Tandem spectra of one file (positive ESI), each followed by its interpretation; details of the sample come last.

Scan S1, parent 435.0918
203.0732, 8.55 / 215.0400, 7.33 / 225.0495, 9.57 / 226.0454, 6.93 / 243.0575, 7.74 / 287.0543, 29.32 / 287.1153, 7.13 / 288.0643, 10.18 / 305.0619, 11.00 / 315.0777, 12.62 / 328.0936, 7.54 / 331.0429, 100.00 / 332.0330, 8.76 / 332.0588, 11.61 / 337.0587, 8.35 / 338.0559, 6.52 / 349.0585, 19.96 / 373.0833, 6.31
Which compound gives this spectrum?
Tentative composition C20H19O11+. This scan alone may not settle the call. Estimated probability 0.78. Elutes at 23 s.

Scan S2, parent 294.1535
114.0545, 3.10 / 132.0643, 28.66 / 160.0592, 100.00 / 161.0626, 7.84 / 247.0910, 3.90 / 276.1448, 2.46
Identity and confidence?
C12H24NO7+; most likely C12H23NO7 as [M+H]+. No structure assigned. Class: Carboxylic acids and derivatives. Estimated probability 0.77. Elutes at 25 s.

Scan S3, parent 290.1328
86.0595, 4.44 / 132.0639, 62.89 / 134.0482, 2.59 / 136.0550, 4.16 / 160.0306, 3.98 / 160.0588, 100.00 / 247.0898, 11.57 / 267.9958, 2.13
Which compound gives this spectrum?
C11H20N3O6+; most likely C11H19N3O6 as [M+H]+. No structure assigned. This scan alone may not settle the call. Estimated probability 0.87. Elutes at 32 s.
Structure candidates for C11H19N3O6 [M+H]+, most likely first: 0.39 Asp-Gly-Val, CC(C)C(NC(=O)CNC(=O)C(N)CC(=O)O)C(=O)O; 0.61 not listed

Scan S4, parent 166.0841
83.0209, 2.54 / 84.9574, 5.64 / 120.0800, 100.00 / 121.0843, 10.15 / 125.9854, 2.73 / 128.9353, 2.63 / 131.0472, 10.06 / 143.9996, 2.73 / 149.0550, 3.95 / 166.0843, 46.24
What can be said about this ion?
Losses from the precursor: H2O + NH3 to 131.0472. Tentatively Phenylalanine, NC(Cc1ccccc1)C(=O)O (C9H11NO2, [M+H]+). This scan alone may not settle the call. Estimated probability 0.64. Elutes at 35 s.
Structure candidates for C9H11NO2 [M+H]+, most likely first: 0.64 Phenylalanine, NC(Cc1ccccc1)C(=O)O; 0.36 not listed

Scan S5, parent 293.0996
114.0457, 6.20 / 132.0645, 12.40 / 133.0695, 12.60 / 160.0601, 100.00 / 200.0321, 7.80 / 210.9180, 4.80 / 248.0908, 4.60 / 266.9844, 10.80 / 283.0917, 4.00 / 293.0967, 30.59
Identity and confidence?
Likely EDTA, O=C(O)CN(CCN(CC(=O)O)CC(=O)O)CC(=O)O (C10H16N2O8, [M+H]+). Class: Carboxylic acids and derivatives. This scan alone may not settle the call. Estimated probability 0.83. Elutes at 63 s.
Structure candidates for C10H16N2O8 [M+H]+, most likely first: 0.83 EDTA, O=C(O)CN(CCN(CC(=O)O)CC(=O)O)CC(=O)O; 0.17 not listed

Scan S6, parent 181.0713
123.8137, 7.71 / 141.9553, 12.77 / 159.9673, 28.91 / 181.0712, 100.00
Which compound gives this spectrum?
Composition C7H9N4O2+; not identified further. This scan alone may not settle the call. Elutes at 99 s.

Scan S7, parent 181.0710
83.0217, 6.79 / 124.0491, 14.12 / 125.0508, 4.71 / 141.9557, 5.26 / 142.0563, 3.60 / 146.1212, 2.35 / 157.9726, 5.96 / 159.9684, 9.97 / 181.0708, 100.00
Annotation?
Fragment formulas: 124.0491 C5H6N3O+, 83.0217 C3H3N2O+. C7H9N4O2+; most likely C7H8N4O2 as [M+H]+. No structure assigned. Elutes at 100 s.

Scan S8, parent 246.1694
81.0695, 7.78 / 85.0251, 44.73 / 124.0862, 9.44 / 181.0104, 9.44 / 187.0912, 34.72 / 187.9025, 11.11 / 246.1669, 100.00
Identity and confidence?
Tentative composition C12H24NO4+. Elutes at 130 s.

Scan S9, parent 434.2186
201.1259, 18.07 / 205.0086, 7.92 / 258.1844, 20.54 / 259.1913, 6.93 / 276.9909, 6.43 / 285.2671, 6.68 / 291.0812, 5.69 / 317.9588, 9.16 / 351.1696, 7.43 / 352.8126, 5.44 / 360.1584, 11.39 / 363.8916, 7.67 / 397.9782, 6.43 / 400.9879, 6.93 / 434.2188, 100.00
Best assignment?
Losses from the precursor: C6H8O6 to 258.1844. Tentatively dextrorphan O-glucuronide, CN1CCC23CCCCC2C1Cc1ccc(OC2OC(C(=O)O)C(O)C(O)C2O)cc13 or a related isomer (C23H31NO7, [M+H]+). Elutes at 132 s.

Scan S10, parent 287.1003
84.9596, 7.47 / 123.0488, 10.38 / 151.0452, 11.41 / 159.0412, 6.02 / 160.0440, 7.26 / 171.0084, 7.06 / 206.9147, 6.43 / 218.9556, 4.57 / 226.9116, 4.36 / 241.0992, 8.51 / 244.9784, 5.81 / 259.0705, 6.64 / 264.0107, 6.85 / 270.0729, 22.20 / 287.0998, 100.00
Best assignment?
Losses from the precursor: NH3 to 270.0729. Tentatively Phenylacetylglutamine, NC(=O)CCC(NC(=O)Cc1ccccc1)C(=O)O or a related isomer (C13H16N2O4, [M+Na]+). Elutes at 134 s.

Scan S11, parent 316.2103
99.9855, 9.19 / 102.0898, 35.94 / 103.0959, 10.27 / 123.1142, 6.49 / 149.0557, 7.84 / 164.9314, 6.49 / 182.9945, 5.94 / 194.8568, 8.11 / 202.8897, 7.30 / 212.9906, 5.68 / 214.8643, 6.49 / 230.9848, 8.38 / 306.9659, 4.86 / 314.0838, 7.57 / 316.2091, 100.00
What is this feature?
Tentative composition C16H30NO5+. This scan alone may not settle the call. Elutes at 138 s.

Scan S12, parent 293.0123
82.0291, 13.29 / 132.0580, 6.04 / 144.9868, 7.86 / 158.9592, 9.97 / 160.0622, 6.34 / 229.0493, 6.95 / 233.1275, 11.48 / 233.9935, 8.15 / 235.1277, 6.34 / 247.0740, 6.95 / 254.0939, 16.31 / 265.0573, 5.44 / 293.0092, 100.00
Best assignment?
Composition C9H10N4NaO2S2+; not identified further. This ion alone may not settle the call. Elutes at 148 s.

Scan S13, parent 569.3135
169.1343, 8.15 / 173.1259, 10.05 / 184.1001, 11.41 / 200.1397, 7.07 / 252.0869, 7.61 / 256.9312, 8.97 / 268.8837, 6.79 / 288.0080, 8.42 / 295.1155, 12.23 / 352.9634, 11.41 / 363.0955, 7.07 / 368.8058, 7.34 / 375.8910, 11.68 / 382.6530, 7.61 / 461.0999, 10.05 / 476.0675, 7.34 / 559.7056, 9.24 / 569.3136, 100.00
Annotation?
Tentative composition C24H50NaO13+. This ion alone may not settle the call. Elutes at 159 s.

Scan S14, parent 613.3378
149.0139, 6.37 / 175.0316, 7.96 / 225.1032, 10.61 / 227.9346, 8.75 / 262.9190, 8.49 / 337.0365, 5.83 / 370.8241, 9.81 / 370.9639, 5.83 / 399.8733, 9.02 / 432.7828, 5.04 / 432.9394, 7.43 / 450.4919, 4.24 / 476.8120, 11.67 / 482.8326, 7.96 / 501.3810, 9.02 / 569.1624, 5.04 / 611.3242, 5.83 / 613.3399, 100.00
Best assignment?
Tentative composition C26H54NaO14+. This ion alone may not settle the call. Elutes at 161 s.

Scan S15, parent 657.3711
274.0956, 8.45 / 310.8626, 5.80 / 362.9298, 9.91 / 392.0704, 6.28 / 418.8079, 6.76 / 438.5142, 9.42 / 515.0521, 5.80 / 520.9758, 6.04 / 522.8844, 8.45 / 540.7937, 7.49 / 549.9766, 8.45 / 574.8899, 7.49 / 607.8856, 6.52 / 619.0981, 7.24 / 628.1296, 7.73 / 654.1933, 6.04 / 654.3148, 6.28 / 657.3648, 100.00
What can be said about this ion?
Tentative composition C28H58NaO15+. This ion alone may not settle the call. Elutes at 163 s.

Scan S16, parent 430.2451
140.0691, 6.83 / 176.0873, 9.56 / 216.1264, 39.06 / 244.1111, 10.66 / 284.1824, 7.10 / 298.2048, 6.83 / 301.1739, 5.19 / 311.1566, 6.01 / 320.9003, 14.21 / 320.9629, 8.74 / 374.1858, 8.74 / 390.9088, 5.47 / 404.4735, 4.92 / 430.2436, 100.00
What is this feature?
Losses from the precursor: C5H8O4 to 298.2048. Composition C21H36NO8+; not identified further. This scan alone may not settle the call. Elutes at 165 s.

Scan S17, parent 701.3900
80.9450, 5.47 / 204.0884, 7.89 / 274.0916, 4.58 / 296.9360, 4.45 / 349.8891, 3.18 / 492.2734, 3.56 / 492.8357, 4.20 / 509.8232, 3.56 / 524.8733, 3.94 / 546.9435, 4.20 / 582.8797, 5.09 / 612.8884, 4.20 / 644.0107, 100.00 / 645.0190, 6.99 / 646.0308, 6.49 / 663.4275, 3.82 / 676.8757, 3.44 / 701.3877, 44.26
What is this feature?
Tentative composition C30H62NaO16+. This ion alone may not settle the call. Some main peaks are unassigned, so the spectrum may be mixed. Elutes at 165 s.

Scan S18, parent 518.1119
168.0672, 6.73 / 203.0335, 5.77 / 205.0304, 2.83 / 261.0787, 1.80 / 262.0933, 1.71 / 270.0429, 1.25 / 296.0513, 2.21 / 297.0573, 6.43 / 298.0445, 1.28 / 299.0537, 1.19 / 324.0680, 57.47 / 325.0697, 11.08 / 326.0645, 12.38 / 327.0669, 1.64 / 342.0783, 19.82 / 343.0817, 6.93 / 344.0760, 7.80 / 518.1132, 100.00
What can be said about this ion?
Losses from the precursor: C6H8O6 to 342.0783. Main product ions: 324.0680 C18H12ClFN3+, 297.0573 C17H11ClFN2+. Tentatively 1-hydroxymidazolam beta-glucuronide, O=C(O)C1OC(OCc2ncc3n2-c2ccc(Cl)cc2C(c2ccccc2F)=NC3)C(O)C(O)C1O or a related isomer (C24H21ClFN3O7, [M+H]+). Class: Benzodiazepines. Estimated probability 0.66. Elutes at 170 s.
Structure candidates for C24H21ClFN3O7 [M+H]+, most likely first: 0.66 1-hydroxymidazolam beta-glucuronide, O=C(O)C1OC(OCc2ncc3n2-c2ccc(Cl)cc2C(c2ccccc2F)=NC3)C(O)C(O)C1O; 0.05 4-hydroxymidazolam beta-glucuronide, Cc1ncc2n1-c1ccc(Cl)cc1C(c1ccccc1F)=NC2OC1OC(C(=O)O)C(O)C(O)C1O; 0.29 not listed

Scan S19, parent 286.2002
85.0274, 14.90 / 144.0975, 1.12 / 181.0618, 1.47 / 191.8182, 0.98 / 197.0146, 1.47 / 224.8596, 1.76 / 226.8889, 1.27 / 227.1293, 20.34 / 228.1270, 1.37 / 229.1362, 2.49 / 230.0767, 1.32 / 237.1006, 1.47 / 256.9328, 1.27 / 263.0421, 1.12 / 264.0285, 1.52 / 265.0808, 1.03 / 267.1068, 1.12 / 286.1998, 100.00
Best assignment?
Composition C15H28NO4+; not identified further. Elutes at 173 s.

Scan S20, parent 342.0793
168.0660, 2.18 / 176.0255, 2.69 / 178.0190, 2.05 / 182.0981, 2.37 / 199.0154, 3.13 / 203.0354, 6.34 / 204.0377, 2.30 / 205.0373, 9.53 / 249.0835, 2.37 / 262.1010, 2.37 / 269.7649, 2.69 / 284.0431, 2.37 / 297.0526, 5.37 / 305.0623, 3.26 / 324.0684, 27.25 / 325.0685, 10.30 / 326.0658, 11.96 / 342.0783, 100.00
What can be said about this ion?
Losses from the precursor: H2O to 324.0684. Likely alpha-Hydroxymidazolam, OCc1ncc2n1-c1ccc(Cl)cc1C(c1ccccc1F)=NC2 (C18H13ClFN3O, [M+H]+). Class: Benzodiazepines. Estimated probability 0.79. Elutes at 180 s.
Structure candidates for C18H13ClFN3O [M+H]+, most likely first: 0.79 alpha-Hydroxymidazolam, OCc1ncc2n1-c1ccc(Cl)cc1C(c1ccccc1F)=NC2; 0.12 4-hydroxymidazolam, Cc1ncc2n1-c1ccc(Cl)cc1C(c1ccccc1F)=NC2O; 0.09 not listed

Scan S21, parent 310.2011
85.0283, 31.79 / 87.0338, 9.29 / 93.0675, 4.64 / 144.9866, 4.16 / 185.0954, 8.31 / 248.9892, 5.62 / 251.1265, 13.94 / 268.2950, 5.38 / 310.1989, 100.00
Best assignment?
Losses from the precursor: C3H9N to 251.1265. Fragments: 251.1265 C14H19O4+, 93.0675 C7H9+, 85.0283 C4H5O2+. Tentative composition C17H28NO4+. Estimated probability 0.71. Elutes at 186 s.

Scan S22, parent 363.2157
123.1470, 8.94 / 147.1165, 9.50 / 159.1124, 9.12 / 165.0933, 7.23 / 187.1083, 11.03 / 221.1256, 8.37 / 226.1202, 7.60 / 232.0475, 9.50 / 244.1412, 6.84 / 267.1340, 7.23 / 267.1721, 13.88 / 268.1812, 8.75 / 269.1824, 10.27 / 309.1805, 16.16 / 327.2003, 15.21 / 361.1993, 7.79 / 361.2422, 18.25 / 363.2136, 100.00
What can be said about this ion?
Losses from the precursor: 3 H2O to 309.1805. Tentative composition C21H31O5+. Elutes at 188 s.

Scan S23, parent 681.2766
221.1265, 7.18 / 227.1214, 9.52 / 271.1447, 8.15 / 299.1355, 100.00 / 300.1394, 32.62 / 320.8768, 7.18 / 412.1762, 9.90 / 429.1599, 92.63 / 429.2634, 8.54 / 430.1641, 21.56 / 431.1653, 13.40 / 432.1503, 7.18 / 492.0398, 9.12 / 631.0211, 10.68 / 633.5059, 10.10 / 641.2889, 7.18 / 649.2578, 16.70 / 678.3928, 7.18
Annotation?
No annotation. Elutes at 210 s.

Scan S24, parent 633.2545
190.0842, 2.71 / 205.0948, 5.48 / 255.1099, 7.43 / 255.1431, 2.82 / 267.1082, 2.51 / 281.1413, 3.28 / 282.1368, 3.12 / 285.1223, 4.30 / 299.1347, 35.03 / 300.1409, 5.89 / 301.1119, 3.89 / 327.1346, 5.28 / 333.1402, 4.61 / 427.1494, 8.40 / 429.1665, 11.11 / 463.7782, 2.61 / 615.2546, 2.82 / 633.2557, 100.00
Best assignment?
Tentative composition C33H37N4O9+. The call may need more than this one scan. Estimated probability 0.63. Elutes at 221 s.

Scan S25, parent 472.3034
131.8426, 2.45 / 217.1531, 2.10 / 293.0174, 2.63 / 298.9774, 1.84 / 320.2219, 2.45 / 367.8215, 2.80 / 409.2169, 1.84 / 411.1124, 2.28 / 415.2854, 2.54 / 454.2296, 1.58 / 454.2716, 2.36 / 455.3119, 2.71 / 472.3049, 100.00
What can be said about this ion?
Composition C26H43NNaO5+; not identified further. This ion alone may not settle the call. Elutes at 224 s.

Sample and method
Species: Homo sapiens
Mass spectrometer: maXis
Dataset: DrugMetabolism
